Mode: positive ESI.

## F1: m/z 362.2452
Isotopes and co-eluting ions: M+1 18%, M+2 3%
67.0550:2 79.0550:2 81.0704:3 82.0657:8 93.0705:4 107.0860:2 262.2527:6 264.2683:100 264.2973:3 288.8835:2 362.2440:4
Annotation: Ion formula C18H37NO4P+; adduct and structure open. RT 1.4 min. Collision energy 30.

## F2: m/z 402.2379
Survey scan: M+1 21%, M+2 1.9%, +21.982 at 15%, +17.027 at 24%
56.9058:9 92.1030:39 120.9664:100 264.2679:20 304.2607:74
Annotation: Ion formula C18H38NNaO5P+; adduct and structure open. Some main peaks are unassigned, so the spectrum may be mixed. RT 1.4 min. Collision energy 30.

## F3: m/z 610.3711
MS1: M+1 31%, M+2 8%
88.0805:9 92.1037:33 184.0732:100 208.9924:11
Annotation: Probably PC 21:1;O2, C29H56NO10P, as [M+H]+. RT 1.4 min. Collision energy 30.
Annotated peaks: 184.0732 C5H15NO4P+

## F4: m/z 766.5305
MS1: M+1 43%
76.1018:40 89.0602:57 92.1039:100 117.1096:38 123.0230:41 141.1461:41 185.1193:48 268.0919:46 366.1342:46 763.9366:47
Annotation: Ion formula C39H76NO13+; adduct and structure open. A better scan would help confirm this. Some main peaks are unassigned, so the spectrum may be mixed. RT 1.4 min. Collision energy 30.

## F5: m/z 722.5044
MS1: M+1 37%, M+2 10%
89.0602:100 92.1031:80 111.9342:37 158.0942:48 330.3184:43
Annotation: Ion formula C37H72NO12+; adduct and structure open. A better scan would help confirm this. RT 1.5 min. Collision energy 30.

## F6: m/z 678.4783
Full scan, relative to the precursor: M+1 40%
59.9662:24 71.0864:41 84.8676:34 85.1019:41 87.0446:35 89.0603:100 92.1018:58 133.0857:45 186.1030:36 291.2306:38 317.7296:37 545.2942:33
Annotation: Ion C35H68NO11+, likely [M+NH4]+ of C35H64O11; structure open. RT 1.5 min. Collision energy 30.
Annotated peaks: 133.0857 C6H13O3+; 89.0603 C4H9O2+; 87.0446 C4H7O2+; 85.1019 C6H13+; 71.0864 C5H11+
Structure candidates for C35H64O11 [M+NH4]+, most likely first: CCCCCCCCCc1ccc(OCCOCCOCCOCCOCCOCCOCCOCCOCCOCCO)cc1 (39%); something else (61%)

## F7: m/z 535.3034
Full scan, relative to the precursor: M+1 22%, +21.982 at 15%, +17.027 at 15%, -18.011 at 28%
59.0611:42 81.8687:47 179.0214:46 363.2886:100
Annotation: Best ion formula, uncertain: C26H48O9P+. A better scan would help confirm this. Some main peaks are unassigned, so the spectrum may be mixed. RT 1.5 min. Collision energy 30.

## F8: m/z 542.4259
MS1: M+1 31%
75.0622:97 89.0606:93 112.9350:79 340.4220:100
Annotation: Ion formula C27H60NO9+; adduct and structure open. A better scan would help confirm this. Some main peaks are unassigned, so the spectrum may be mixed. RT 1.5 min. Collision energy 30.

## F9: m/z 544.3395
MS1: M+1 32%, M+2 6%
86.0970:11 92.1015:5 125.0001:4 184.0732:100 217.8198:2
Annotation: A weak lead: LPC 20:4, C28H50NO7P, [M+H]+. RT 1.5 min. Collision energy 30.
Annotated peaks: 184.0732 C5H15NO4P+; 86.0970 C5H12N+

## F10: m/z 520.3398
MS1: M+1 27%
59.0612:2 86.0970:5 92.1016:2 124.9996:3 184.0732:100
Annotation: Probably LPC 18:2, C26H50NO7P, as [M+H]+. RT 1.5 min. Collision energy 30.
Annotated peaks: 184.0732 C5H15NO4P+; 86.0970 C5H12N+

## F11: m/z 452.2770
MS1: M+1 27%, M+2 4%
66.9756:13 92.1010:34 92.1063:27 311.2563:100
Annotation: Best ion formula, uncertain: C21H43NO7P+. RT 1.5 min. Collision energy 30.

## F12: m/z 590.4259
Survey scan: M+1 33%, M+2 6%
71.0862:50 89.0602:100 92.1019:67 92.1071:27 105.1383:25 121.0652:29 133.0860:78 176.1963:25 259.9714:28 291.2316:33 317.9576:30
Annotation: Tentatively CCCCCCCCCc1ccc(OCCOCCOCCOCCOCCOCCOCCOCCO)cc1 (C31H56O9, [M+NH4]+). Likely class: Phenol ethers. RT 1.5 min. Collision energy 30.
Annotated peaks: 121.0652 C8H9O+; 71.0862 C5H11+
Structure candidates for C31H56O9 [M+NH4]+, most likely first: CCCCCCCCCc1ccc(OCCOCCOCCOCCOCCOCCOCCOCCO)cc1 (65%); something else (35%)

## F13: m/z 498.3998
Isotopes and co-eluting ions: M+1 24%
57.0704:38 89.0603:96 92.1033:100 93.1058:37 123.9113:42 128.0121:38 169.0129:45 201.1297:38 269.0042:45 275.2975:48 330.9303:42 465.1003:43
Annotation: Ion formula C25H56NO8+; adduct and structure open. A better scan would help confirm this. Some main peaks are unassigned, so the spectrum may be mixed. RT 1.5 min. Collision energy 30.

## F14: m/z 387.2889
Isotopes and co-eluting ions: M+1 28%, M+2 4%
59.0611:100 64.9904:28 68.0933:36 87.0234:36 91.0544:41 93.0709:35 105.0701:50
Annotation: Best ion formula, uncertain: C25H39O3+. Some main peaks are unassigned, so the spectrum may be mixed. RT 1.5 min. Collision energy 30.

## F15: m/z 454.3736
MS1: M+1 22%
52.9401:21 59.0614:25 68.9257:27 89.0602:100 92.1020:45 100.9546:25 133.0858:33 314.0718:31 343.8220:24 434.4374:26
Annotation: Best ion formula, uncertain: C23H52NO7+. A better scan would help confirm this. Some main peaks are unassigned, so the spectrum may be mixed. RT 1.5 min. Collision energy 30.

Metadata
Species: Homo sapiens
Instrument: Thermo Q Exactive Orbitrap
Sample: method: lipidomics, positive mode; extract: MeOH:MeCN:H2O (5:3:2); material: cultured CD34+-derived reticulocytes
Study: Complete absence of GLUT1 does not impair human terminal erythroid differentiation
